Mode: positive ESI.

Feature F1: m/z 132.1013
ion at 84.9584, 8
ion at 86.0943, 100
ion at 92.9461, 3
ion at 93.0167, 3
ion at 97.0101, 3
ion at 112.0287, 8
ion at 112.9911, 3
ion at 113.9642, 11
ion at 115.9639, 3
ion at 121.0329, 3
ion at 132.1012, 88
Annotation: The ion is C6H14NO2+. A better scan would help confirm this. Elutes at 14.8 min.

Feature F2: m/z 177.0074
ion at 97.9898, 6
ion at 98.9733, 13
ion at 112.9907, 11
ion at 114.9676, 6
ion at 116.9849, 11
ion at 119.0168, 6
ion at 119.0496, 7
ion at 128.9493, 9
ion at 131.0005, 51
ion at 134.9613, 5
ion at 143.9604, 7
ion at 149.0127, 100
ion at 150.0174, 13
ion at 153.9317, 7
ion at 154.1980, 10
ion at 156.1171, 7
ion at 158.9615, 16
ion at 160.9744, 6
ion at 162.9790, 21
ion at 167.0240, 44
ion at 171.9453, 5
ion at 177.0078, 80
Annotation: Reads as metal adduct ion. A better scan would help confirm this. (p = 0.95). Elutes at 14.8 min.

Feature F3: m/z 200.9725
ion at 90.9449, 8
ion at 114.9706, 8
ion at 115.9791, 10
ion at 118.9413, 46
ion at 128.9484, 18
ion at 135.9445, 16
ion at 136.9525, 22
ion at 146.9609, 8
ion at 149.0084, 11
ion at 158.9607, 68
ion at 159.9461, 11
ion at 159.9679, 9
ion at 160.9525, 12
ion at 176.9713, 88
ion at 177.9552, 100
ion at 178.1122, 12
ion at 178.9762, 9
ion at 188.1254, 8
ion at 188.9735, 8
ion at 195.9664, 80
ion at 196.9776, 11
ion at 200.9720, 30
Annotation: Reads as inorganic or metal-containing ion. (p = 0.80). Elutes at 14.8 min.

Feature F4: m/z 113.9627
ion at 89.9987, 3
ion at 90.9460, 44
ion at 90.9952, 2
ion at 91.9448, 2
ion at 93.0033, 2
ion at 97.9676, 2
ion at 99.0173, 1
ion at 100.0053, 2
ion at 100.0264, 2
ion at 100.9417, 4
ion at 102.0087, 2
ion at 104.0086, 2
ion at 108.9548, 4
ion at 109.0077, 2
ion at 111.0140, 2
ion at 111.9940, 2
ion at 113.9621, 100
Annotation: Likely iron adduct ion: FeC2H4NO+. A better scan would help confirm this. (p = 0.85). Elutes at 14.8 min.

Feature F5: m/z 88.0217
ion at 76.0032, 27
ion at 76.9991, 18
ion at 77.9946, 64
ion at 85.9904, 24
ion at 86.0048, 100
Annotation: The ion is C3H6NS+. Elutes at 14.8 min.

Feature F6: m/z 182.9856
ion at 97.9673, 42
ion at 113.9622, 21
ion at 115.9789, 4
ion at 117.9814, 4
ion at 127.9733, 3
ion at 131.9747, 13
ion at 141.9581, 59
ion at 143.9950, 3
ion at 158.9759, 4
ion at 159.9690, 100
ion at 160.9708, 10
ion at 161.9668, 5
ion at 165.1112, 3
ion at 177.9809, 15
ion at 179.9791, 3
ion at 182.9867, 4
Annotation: Reads as inorganic or metal-containing ion. (p = 0.80). Elutes at 14.8 min.

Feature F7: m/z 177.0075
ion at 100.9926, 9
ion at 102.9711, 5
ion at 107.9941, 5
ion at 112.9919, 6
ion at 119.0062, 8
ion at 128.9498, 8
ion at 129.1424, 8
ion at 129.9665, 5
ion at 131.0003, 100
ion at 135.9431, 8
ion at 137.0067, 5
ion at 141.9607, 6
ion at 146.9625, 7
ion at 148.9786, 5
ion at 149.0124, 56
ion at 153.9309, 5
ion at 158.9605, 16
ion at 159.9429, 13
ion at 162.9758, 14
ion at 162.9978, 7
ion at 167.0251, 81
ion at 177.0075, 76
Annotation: Reads as metal adduct ion. (p = 0.97). Elutes at 14.8 min.

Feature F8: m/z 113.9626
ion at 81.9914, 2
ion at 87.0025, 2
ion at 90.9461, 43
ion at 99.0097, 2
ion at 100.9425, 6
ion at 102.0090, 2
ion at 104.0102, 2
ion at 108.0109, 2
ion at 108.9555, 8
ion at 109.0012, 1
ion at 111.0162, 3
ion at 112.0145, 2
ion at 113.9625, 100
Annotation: Reads as inorganic or metal-containing ion. A better scan would help confirm this. (p = 0.66). Elutes at 14.9 min.

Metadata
Organism: Mus musculus
Acquired on: maXis
Preparation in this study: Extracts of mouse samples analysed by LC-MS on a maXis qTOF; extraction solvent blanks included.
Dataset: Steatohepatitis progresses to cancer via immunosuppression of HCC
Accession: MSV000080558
